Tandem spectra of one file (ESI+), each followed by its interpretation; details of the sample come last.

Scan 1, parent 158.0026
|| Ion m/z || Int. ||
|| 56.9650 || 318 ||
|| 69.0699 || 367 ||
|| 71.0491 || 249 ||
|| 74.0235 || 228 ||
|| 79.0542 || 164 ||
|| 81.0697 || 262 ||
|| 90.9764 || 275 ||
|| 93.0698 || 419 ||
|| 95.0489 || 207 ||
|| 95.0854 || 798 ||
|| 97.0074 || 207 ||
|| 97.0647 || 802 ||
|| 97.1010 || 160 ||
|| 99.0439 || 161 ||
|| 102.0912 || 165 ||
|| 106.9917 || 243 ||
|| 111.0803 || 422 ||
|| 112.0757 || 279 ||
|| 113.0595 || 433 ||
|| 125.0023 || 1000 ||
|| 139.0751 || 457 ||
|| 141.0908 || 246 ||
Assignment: Unknown. Retention time: 33 s.

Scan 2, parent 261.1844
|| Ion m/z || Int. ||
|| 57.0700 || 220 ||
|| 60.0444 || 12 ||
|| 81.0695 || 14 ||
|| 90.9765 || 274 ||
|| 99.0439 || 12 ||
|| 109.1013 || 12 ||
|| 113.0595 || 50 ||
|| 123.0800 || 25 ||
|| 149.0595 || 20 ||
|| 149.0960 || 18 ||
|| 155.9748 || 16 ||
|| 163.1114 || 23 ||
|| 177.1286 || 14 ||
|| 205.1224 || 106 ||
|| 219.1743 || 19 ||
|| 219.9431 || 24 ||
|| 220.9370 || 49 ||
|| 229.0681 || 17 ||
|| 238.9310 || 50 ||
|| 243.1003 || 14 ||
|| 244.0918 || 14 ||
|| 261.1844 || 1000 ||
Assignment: Tentative composition C17H25O2+. Retention time: 39 s.
Assigned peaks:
57.0700 = C4H9+
81.0695 = C6H9+
99.0439 = C5H7O2+
109.1013 = C8H13+
113.0595 = C6H9O2+
123.0800 = C8H11O+
149.0595 = C9H9O2+
149.0960 = C10H13O+
163.1114 = C11H15O+ (C6H10O lost)
205.1224 = C13H17O2+ (C4H8 lost)
219.1743 = C15H23O+ (C2H2O lost)
261.1844 = precursor

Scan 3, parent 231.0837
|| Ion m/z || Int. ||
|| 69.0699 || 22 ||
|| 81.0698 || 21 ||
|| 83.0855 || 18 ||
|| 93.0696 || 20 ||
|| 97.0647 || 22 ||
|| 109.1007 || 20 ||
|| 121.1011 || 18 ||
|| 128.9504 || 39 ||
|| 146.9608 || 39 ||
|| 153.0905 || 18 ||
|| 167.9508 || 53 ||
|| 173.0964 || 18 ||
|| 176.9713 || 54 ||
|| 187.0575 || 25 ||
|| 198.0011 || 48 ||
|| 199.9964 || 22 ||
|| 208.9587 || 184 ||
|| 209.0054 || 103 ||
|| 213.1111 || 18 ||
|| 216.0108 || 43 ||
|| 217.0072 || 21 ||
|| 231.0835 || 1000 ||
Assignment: Tentative composition C8H16NaO6+. This ion alone may not settle the call. Retention time: 36 s.

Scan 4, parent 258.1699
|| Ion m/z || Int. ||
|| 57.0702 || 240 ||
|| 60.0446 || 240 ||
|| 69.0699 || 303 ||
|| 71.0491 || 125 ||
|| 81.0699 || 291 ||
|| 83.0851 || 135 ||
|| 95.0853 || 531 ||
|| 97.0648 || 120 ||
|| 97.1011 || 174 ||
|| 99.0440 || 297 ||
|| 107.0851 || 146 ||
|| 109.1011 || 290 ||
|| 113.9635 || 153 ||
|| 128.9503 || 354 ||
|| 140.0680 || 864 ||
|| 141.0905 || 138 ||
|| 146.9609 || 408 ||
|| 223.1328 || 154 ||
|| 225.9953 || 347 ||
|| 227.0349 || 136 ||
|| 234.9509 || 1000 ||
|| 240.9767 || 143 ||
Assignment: C13H24NO4+; most likely C13H23NO4 as [M+H]+. No structure assigned. A better scan would help confirm this. Retention time: 32 s.
Assigned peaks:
57.0702 = C4H9+
60.0446 = C2H6NO+
69.0699 = C5H9+
71.0491 = C4H7O+
81.0699 = C6H9+
83.0851 = C6H11+
95.0853 = C7H11+
97.0648 = C6H9O+
97.1011 = C7H13+
99.0440 = C5H7O2+
107.0851 = C8H11+
109.1011 = C8H13+
141.0905 = C8H13O2+
223.1328 = C13H19O3+ (H2O + NH3 lost)

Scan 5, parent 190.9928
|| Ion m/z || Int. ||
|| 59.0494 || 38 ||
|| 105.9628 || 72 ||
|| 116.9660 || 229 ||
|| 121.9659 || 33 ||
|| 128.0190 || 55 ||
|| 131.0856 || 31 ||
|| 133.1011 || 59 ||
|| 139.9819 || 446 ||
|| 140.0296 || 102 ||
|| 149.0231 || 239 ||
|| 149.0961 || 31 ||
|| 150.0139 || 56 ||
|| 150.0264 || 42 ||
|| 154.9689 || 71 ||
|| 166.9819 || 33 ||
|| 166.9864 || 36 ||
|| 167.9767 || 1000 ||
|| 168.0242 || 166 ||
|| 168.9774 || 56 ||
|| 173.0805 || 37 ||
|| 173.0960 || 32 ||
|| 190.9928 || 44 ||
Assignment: Likely inorganic or metal-containing ion. Retention time: 45 s.

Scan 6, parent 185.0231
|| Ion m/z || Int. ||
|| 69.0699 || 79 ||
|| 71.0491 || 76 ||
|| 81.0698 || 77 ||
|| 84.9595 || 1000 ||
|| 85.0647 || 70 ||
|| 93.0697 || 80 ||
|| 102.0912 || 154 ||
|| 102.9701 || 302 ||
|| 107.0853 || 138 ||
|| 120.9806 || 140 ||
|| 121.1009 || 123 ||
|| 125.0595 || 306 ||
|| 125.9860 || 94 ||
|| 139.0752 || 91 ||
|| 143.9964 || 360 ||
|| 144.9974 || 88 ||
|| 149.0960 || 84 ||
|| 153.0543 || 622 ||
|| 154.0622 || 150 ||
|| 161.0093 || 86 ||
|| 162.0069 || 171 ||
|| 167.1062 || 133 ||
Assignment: Unknown. Retention time: 35 s.

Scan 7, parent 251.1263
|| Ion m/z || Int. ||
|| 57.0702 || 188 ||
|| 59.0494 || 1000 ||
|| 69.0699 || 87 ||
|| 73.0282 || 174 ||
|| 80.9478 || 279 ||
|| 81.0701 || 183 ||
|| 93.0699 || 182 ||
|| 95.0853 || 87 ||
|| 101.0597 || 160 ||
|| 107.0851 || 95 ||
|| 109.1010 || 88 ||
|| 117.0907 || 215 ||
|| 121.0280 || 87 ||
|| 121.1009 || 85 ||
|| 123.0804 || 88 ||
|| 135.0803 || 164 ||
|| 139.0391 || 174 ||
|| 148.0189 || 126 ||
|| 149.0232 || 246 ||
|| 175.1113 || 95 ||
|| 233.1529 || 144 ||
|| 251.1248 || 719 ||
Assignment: Fragments with one fitting formula: 139.0391 C7H7O3+, 135.0803 C9H11O+, 123.0804 C8H11O+, 121.1009 C9H13+, 117.0907 C6H13O2+, 109.1010 C8H13+, 107.0851 C8H11+, 101.0597 C5H9O2+, 95.0853 C7H11+, 93.0699 C7H9+, 81.0701 C6H9+, 73.0282 C3H5O2+, 69.0699 C5H9+, 59.0494 C3H7O+, 57.0702 C4H9+. Retention time: 39 s.

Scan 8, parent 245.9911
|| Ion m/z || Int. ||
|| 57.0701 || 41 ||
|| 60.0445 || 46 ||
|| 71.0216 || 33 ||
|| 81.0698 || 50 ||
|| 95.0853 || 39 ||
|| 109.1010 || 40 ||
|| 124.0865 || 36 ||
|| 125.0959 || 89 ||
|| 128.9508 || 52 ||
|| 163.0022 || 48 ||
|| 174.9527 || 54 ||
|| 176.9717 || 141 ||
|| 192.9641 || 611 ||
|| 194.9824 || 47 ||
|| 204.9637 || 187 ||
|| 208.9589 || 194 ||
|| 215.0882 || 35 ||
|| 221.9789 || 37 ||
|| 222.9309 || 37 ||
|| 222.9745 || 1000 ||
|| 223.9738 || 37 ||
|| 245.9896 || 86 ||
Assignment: Likely inorganic or metal-containing ion. Retention time: 36 s.

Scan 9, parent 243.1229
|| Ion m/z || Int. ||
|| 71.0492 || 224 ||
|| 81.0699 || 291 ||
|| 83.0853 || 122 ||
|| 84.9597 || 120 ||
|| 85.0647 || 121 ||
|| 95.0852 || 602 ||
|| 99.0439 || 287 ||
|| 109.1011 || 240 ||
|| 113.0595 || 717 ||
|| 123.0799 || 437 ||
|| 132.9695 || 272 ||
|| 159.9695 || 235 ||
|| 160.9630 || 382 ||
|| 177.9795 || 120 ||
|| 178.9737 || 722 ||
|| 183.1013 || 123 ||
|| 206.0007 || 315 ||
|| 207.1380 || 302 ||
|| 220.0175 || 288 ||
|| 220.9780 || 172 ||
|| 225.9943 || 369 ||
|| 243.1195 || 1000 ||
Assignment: Mass differences fit C2H4O2 to 183.1013, C6H10O5 to 81.0699. Fragments with one fitting formula: 123.0799 C8H11O+, 113.0595 C6H9O2+, 109.1011 C8H13+, 99.0439 C5H7O2+, 95.0852 C7H11+, 85.0647 C5H9O+, 83.0853 C6H11+, 81.0699 C6H9+, 71.0492 C4H7O+. Retention time: 34 s.

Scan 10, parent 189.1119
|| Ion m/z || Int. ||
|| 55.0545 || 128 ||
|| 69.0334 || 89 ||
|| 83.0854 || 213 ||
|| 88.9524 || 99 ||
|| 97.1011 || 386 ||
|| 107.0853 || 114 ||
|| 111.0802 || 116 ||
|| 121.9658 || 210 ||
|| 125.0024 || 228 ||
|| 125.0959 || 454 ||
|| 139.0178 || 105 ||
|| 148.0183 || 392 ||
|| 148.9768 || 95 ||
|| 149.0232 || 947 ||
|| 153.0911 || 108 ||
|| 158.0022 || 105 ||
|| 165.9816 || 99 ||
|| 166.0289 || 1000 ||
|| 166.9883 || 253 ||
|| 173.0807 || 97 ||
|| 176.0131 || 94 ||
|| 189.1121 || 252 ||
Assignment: C9H17O4+; most likely C9H16O4 as [M+H]+. No structure assigned. Much of the strong signal is not assigned to this ion. Retention time: 41 s.

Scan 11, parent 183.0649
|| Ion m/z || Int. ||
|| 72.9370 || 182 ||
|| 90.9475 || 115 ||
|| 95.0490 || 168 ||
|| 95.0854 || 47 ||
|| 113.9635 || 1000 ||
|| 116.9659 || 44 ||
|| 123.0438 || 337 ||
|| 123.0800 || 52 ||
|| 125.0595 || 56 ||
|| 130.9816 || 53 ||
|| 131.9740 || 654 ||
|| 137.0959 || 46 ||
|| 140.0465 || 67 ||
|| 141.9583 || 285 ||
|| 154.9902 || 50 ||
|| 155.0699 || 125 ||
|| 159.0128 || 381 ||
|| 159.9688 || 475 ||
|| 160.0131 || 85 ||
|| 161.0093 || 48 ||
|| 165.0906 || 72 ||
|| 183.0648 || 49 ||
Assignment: C9H11O4+; most likely C9H10O4 as [M+H]+. No structure assigned. Much of the strong signal is not assigned to this ion. Retention time: 33 s.

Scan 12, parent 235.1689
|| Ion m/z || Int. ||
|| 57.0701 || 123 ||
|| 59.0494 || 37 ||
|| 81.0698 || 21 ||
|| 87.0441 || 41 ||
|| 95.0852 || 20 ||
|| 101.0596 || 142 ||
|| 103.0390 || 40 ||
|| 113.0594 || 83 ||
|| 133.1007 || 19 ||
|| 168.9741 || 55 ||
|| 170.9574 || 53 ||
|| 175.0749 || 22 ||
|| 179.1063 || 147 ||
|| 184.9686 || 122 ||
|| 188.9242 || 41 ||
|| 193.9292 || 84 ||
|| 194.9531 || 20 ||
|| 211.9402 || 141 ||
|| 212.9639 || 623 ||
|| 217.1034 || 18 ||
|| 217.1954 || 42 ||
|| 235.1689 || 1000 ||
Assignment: Ion formula C15H23O2+; adduct and structure open. A better scan would help confirm this. Retention time: 39 s.

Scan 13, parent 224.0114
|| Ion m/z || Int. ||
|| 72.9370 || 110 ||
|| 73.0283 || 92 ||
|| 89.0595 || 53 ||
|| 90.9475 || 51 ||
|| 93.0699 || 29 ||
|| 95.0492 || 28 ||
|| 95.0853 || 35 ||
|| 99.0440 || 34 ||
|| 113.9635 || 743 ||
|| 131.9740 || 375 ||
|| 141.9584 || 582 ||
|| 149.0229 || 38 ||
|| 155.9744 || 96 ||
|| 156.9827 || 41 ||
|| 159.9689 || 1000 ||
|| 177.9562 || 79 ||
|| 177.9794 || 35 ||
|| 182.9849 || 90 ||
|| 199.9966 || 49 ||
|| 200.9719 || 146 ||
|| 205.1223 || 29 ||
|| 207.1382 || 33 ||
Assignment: Reads as iron adduct ion (FeC7H10N3O2+). Retention time: 38 s.

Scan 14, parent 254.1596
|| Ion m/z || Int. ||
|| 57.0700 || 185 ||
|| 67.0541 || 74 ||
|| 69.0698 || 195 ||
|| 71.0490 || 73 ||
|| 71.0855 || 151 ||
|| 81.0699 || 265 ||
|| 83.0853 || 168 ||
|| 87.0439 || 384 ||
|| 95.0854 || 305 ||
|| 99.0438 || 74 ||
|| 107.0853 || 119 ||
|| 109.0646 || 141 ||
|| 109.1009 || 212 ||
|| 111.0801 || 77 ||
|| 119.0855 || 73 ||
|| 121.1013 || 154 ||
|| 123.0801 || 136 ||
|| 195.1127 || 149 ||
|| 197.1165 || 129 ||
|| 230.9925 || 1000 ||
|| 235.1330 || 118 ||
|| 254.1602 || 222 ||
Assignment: C10H24NO6+; most likely C10H20O6 as [M+NH4]+. No structure assigned. A better scan would help confirm this. Retention time: 32 s.
Assigned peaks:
57.0700 = C4H9+
67.0541 = C5H7+
69.0698 = C5H9+
71.0490 = C4H7O+
71.0855 = C5H11+
81.0699 = C6H9+
83.0853 = C6H11+
87.0439 = C4H7O2+
95.0854 = C7H11+
99.0438 = C5H7O2+
107.0853 = C8H11+
109.0646 = C7H9O+
109.1009 = C8H13+
111.0801 = C7H11O+
119.0855 = C9H11+
121.1013 = C9H13+
123.0801 = C8H11O+
254.1602 = precursor

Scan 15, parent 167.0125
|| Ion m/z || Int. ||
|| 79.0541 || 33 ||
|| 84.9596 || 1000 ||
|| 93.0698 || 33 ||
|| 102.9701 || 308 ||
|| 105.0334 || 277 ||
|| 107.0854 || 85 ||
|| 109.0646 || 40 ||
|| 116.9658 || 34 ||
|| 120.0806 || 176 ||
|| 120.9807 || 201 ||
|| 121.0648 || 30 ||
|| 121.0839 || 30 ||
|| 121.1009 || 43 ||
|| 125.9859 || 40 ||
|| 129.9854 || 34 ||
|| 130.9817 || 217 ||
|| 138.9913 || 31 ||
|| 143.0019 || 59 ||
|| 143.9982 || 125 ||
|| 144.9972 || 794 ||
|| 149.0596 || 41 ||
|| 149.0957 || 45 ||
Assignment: Likely inorganic or metal-containing ion. Retention time: 37 s.

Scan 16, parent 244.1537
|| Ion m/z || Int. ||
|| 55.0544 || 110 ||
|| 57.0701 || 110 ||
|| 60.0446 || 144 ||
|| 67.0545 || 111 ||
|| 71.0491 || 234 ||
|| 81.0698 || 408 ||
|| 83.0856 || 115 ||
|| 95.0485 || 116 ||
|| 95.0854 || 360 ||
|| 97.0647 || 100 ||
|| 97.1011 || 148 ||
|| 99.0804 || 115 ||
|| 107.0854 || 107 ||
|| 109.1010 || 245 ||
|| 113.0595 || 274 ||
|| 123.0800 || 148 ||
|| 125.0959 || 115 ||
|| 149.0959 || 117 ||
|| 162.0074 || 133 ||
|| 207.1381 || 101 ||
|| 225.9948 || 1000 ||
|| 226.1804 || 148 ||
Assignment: Tentative composition C12H22NO4+. This ion alone may not settle the call. Retention time: 43 s.
Assigned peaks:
55.0544 = C4H7+
57.0701 = C4H9+
60.0446 = C2H6NO+
67.0545 = C5H7+
71.0491 = C4H7O+
81.0698 = C6H9+
83.0856 = C6H11+
95.0485 = C6H7O+
95.0854 = C7H11+
97.0647 = C6H9O+
97.1011 = C7H13+
99.0804 = C6H11O+
107.0854 = C8H11+
109.1010 = C8H13+
113.0595 = C6H9O2+
123.0800 = C8H11O+
125.0959 = C8H13O+
149.0959 = C10H13O+ (C2H9NO3 lost)

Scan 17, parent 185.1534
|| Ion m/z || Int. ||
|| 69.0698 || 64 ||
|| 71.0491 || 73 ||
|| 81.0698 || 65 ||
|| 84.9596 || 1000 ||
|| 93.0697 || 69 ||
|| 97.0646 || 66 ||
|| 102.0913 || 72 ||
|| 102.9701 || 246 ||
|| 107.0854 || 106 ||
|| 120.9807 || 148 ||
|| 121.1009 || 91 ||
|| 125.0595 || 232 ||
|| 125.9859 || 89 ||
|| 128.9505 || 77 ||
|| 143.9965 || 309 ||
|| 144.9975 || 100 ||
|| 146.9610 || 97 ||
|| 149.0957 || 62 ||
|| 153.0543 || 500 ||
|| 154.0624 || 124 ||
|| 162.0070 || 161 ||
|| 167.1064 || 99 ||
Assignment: Tentative composition C11H21O2+. This spectrum alone may not be enough to confirm it. Much of the strong signal is not assigned to this ion. Retention time: 34 s.

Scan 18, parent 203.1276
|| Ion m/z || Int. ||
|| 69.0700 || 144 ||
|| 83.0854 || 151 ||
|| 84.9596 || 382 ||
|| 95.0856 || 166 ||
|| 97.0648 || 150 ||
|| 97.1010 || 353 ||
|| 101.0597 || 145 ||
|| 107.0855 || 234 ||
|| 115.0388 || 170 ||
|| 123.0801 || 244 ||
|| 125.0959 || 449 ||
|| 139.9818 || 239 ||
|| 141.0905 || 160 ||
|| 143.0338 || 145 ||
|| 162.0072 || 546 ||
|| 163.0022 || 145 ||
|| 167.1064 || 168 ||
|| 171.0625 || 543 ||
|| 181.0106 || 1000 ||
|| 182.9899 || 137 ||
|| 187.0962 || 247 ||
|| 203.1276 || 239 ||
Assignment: C10H19O4+; most likely C10H18O4 as [M+H]+. No structure assigned. Retention time: 36 s.

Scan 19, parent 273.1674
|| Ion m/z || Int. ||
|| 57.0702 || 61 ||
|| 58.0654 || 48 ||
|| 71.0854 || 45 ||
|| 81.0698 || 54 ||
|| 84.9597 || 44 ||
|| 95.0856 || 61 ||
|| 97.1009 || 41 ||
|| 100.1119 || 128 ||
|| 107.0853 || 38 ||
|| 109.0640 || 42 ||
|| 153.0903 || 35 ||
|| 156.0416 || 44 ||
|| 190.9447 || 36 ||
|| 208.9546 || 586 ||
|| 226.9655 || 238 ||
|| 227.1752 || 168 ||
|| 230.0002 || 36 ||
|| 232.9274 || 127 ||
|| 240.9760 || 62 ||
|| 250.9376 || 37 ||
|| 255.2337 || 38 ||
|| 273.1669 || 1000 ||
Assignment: Fragments with one fitting formula: 107.0853 C8H11+, 100.1119 C6H14N+, 97.1009 C7H13+, 95.0856 C7H11+, 81.0698 C6H9+, 71.0854 C5H11+, 58.0654 C3H8N+, 57.0702 C4H9+. Retention time: 35 s.

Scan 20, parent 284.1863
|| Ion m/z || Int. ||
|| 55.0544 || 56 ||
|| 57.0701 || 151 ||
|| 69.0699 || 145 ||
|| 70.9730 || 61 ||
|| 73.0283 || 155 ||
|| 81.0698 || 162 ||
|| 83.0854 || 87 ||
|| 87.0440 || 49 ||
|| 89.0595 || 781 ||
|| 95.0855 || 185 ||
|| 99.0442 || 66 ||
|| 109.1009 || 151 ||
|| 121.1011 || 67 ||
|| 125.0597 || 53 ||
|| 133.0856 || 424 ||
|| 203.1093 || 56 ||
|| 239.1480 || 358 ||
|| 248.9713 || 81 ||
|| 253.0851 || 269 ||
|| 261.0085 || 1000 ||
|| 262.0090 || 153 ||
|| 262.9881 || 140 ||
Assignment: Fragments with one fitting formula: 133.0856 C6H13O3+, 125.0597 C7H9O2+, 121.1011 C9H13+, 109.1009 C8H13+, 99.0442 C5H7O2+, 95.0855 C7H11+, 89.0595 C4H9O2+, 83.0854 C6H11+, 81.0698 C6H9+, 73.0283 C3H5O2+, 69.0699 C5H9+, 57.0701 C4H9+, 55.0544 C4H7+. Retention time: 32 s.

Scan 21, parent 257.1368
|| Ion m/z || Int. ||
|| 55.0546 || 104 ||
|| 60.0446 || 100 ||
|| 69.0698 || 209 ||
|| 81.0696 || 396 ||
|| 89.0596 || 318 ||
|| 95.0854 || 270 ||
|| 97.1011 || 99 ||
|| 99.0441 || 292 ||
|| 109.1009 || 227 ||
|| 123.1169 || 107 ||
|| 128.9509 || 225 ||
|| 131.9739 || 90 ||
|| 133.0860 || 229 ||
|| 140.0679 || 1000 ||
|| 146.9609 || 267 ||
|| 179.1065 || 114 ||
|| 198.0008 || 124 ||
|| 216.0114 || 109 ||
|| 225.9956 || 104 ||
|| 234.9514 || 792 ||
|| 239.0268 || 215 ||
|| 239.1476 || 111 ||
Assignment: Fragments with one fitting formula: 133.0860 C6H13O3+, 123.1169 C9H15+, 109.1009 C8H13+, 99.0441 C5H7O2+, 97.1011 C7H13+, 95.0854 C7H11+, 89.0596 C4H9O2+, 81.0696 C6H9+, 69.0698 C5H9+, 60.0446 C2H6NO+, 55.0546 C4H7+. Retention time: 32 s.

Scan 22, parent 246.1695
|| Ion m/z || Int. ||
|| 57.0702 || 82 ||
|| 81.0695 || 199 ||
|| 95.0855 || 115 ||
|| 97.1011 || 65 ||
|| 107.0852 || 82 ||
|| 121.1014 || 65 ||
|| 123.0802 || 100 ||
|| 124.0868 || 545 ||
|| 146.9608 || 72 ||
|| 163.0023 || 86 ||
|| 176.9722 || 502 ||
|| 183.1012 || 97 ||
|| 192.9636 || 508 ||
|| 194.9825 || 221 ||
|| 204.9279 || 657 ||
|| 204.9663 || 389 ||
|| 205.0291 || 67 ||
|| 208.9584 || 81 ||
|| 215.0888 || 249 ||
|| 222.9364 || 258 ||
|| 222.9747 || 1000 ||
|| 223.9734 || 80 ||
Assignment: Tentative composition C12H24NO4+. Much of the strong signal is not assigned to this ion. Retention time: 42 s.

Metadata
Acquired on: Q Exactive
Sample: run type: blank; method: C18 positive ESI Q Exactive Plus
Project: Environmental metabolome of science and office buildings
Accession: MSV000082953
